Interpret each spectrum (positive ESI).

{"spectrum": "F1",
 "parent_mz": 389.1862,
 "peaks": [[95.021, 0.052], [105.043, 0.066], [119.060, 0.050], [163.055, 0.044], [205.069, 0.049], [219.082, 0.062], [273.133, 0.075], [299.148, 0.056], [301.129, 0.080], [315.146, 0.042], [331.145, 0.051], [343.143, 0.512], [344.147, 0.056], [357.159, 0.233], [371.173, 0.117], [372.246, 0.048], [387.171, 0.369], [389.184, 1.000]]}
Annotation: Tentative composition C24H25N2O3+. Possibly formed in the source. RT 46 s.

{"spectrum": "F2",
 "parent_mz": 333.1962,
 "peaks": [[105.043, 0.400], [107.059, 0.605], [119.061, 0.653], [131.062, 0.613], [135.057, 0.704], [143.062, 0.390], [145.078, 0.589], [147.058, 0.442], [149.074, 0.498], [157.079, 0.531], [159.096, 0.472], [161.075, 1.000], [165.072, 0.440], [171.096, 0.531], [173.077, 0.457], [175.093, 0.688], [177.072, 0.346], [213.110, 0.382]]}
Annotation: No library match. Formula: undetermined. Small ions: 119.061 C7H7N2+. RT 47 s.

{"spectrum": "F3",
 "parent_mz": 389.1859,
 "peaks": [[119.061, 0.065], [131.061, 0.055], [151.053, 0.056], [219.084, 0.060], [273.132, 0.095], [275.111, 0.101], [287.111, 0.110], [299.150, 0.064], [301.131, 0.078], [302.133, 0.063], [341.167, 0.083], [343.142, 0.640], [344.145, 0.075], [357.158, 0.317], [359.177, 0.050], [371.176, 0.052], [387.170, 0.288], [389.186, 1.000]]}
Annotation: Tentative composition C24H25N2O3+. Possibly formed in the source. RT 48 s.

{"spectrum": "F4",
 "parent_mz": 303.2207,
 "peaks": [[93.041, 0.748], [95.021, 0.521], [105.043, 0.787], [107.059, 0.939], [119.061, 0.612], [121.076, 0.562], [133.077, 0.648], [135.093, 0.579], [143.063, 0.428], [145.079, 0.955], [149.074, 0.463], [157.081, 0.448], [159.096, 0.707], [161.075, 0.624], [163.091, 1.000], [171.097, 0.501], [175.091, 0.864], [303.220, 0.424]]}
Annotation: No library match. Formula: undetermined. RT 48 s.

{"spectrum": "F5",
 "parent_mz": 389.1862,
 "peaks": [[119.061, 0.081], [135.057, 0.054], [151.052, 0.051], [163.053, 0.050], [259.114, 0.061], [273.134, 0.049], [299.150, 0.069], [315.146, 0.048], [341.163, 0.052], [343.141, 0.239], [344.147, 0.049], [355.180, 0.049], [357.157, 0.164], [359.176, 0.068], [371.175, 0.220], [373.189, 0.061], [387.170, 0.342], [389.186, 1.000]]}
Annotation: Tentative composition C24H25N2O3+. Possibly formed in the source. RT 45 s.

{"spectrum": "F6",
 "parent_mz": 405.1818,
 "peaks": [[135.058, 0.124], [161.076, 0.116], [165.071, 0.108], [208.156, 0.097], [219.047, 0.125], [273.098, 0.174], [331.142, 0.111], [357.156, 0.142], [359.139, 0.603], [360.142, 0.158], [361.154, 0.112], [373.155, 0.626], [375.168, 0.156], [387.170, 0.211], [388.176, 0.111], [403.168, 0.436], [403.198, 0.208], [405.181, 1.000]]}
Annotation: Ion C24H25N2O4+, likely [M+H]+ of C24H24N2O4; structure open. RT 45 s.

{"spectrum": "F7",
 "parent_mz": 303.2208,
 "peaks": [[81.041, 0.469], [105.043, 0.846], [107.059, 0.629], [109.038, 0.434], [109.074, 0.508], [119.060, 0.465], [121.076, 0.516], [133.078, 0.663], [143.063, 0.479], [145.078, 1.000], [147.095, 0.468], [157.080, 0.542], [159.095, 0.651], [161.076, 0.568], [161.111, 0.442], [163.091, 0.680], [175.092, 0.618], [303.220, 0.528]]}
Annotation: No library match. Formula: undetermined. RT 44 s.

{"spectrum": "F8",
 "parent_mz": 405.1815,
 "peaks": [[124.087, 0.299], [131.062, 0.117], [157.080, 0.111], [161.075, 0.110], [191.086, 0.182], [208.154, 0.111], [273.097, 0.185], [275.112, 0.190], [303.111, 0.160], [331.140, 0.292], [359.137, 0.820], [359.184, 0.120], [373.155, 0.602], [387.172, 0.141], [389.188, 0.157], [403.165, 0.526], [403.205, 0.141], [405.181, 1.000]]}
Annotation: Ion C24H25N2O4+, likely [M+H]+ of C24H24N2O4; structure open. RT 42 s.

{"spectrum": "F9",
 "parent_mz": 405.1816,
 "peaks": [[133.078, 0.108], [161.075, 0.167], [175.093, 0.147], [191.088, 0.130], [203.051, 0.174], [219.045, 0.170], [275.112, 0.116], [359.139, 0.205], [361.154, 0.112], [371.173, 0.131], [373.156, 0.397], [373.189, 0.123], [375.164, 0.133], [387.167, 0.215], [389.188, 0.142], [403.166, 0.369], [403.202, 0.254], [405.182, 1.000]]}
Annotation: Tentative composition C24H25N2O4+. RT 47 s.

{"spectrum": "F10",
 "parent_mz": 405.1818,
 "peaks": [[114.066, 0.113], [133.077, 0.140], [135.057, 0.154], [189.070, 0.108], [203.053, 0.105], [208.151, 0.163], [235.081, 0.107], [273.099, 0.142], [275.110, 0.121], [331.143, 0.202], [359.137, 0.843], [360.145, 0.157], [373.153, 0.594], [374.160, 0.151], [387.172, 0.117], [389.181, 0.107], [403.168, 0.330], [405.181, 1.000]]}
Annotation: Ion C24H25N2O4+, likely [M+H]+ of C24H24N2O4; structure open. RT 44 s.

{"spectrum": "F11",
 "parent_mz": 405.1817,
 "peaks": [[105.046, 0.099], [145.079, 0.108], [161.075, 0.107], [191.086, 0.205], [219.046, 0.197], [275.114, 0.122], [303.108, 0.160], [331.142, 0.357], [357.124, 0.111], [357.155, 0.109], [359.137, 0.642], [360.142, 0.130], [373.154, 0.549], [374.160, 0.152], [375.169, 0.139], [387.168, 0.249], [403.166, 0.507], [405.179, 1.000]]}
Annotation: Tentative composition C24H25N2O4+. A better scan would help confirm this. RT 41 s.

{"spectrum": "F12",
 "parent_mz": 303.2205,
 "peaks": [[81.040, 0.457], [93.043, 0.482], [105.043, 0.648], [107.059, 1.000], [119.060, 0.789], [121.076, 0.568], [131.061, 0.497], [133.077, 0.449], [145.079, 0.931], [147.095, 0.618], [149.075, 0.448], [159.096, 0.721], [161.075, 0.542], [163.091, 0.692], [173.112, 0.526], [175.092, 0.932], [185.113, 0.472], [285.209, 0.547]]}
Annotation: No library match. Formula: undetermined. Neutral losses: H2O to 285.209. RT 46 s.

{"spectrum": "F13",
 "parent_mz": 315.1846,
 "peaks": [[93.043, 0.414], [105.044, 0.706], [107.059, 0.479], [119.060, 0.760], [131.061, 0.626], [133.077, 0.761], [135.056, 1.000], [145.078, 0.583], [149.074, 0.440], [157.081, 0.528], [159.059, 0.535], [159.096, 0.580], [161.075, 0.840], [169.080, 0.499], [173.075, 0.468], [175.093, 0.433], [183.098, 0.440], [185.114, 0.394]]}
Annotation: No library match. Formula: undetermined. Small ions: 119.060 C7H7N2+. RT 48 s.

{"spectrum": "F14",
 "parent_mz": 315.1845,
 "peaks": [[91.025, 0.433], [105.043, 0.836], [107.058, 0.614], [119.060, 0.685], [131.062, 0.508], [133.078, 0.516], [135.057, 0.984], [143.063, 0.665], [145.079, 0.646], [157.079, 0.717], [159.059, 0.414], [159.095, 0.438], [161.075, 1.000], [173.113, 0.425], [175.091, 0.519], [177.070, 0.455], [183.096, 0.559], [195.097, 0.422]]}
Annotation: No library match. Formula: undetermined. Small ions: 119.060 C7H7N2+. RT 46 s.

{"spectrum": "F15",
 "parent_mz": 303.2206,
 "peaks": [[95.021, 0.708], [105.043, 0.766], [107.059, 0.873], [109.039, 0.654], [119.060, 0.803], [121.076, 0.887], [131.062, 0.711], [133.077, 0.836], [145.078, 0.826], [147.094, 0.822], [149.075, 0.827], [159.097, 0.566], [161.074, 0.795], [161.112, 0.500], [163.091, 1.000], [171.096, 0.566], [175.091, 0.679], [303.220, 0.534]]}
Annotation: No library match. Formula: undetermined. RT 45 s.

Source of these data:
Organism or sample type: Sarcophyton glaucum
Acquired on: maXis
Run details: genotype: clade D; extract: dichloromethane-methanol (1:1); latitude and longitude as deposited: 7.21 N, 134.38 E; method: C18 reverse phase, ESI positive, maXis; material: soft coral tissue, dried
Study: Sarcophyton coral samples from Palau
